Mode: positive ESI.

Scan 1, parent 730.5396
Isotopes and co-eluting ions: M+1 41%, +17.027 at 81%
184.073,999 [C5H15NO4P+]
92.009,362
86.096,101 [C5H12N+]
55.198,88
141.383,85
145.226,82
58.556,77
51.842,68
58.826,67
60.335,66
57.203,64
53.611,59
Interpretation: C40H77NO8P+; most likely C40H76NO8P as [M+H]+. No structure assigned. Class: Glycerophospholipids. tR 66 s. CE 30.

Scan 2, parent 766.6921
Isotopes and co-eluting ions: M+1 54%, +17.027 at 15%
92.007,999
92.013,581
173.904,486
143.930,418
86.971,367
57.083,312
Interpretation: Best ion formula, uncertain: C47H92NO6+. A better scan would help confirm this. Much of the strong signal is not assigned to this ion. tR 68 s. CE 30.

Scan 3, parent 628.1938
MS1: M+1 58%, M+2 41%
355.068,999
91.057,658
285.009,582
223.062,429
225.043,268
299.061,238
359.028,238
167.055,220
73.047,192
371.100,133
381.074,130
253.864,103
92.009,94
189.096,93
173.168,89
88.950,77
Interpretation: Reads as siloxane background ion. tR 805 s. CE 30.

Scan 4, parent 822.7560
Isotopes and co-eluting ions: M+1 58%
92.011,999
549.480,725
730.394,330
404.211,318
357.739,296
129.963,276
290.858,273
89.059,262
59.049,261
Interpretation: Best ion formula, uncertain: C51H100NO6+. A better scan would help confirm this. tR 179 s. CE 30.

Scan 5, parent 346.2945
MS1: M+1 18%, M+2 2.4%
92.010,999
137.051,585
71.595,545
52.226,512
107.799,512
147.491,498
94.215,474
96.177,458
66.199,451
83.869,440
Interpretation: Best ion formula, uncertain: C19H40NO4+. Much of the strong signal is not assigned to this ion. tR 536 s. CE 30.

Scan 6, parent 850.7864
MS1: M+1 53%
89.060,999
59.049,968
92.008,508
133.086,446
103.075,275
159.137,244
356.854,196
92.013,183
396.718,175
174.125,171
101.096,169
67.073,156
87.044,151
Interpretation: By mass alone: 133.086 C6H13O3+, 103.075 C5H11O2+, 101.096 C6H13O+, 89.060 C4H9O2+, 87.044 C4H7O2+, 59.049 C3H7O+. Often a marker: 133.086 (polyethylene glycol unit), 89.060 (polyethylene glycol unit); isomers are possible. No confident formula. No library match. tR 179 s. CE 30.

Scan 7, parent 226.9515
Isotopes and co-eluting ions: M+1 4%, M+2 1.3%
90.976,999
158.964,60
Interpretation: Reads as salt cluster ion (C3HO4F3Na3+). tR 62 s. CE 30.

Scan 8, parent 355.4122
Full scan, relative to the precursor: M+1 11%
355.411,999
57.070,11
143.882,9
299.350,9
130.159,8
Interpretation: Composition C24H52N+; not identified further. Class: Organonitrogen compounds. What was isolated is the M+1 isotope of that ion. tR 633 s. CE 30.

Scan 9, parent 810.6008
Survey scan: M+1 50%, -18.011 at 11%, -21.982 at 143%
184.073,999 [C5H15NO4P+]
92.008,347
57.070,233 [C4H9+]
71.086,186 [C5H11+]
86.096,181 [C5H12N+]
95.085,143 [C7H11+]
83.085,140 [C6H11+]
109.100,136 [C8H13+]
68.012,125 [C3H2NO+]
551.499,123
355.229,116 [C26H29N+•]
85.101,104 [C6H13+]
170.974,102
128.084,97
174.014,92
Interpretation: C46H85NO8P+; most likely C46H84NO8P as [M+H]+. No structure assigned. Class: Glycerophospholipids. A better scan would help confirm this. tR 65 s. CE 30.

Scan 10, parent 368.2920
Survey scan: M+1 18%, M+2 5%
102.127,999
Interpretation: By mass alone: 102.127 C6H16N+. Formula candidates: C18H43NO4P+ (score 0.10, explains 66%). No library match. tR 242 s. CE 30.

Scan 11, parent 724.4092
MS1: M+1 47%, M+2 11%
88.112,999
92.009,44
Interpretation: By mass alone: 88.112 C5H14N+. Formula candidates: C34H62NO15+ (score 0.09, explains 56%). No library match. tR 503 s. CE 30.

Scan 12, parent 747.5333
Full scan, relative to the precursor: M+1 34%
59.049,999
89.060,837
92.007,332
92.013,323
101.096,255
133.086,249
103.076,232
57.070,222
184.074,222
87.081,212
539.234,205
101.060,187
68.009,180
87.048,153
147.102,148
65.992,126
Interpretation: By mass alone: 103.076 C5H11O2+, 101.096 C6H13O+, 101.060 C5H9O2+, 89.060 C4H9O2+, 87.081 C5H11O+, 59.049 C3H7O+, 57.070 C4H9+. Often a marker: 89.060 (polyethylene glycol unit); isomers are possible. No confident formula. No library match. tR 188 s. CE 30.

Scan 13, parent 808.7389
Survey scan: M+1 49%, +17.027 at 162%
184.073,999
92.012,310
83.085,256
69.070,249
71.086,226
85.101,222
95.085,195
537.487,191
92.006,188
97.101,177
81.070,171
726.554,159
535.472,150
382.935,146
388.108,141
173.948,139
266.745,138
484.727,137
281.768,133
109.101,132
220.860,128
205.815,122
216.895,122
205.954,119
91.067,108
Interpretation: By mass alone: 109.101 C8H13+, 97.101 C7H13+, 95.085 C7H11+, 85.101 C6H13+, 83.085 C6H11+, 81.070 C6H9+, 71.086 C5H11+, 69.070 C5H9+. No confident formula. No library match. tR 75 s. CE 30.

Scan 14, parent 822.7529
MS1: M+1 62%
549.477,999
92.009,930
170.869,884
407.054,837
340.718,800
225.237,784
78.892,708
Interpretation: Best ion formula, uncertain: C51H100NO6+. Much of the strong signal is not assigned to this ion. tR 704 s. CE 30.

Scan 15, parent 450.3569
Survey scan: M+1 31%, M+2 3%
60.081,999 [C3H10N+]
88.112,90 [C5H14N+]
149.023,68 [C8H5O3+]
Interpretation: Best ion formula, uncertain: C27H48NO4+. tR 827 s. CE 30.

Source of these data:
Organism: Mus musculus
Acquired on: Thermo Q Exactive Orbitrap
Material: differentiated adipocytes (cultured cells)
Strain: 3T3-L1
Dose: 100 uM
Treatment: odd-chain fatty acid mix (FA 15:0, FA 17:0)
Time: 96 h
Genotype: wild type
Data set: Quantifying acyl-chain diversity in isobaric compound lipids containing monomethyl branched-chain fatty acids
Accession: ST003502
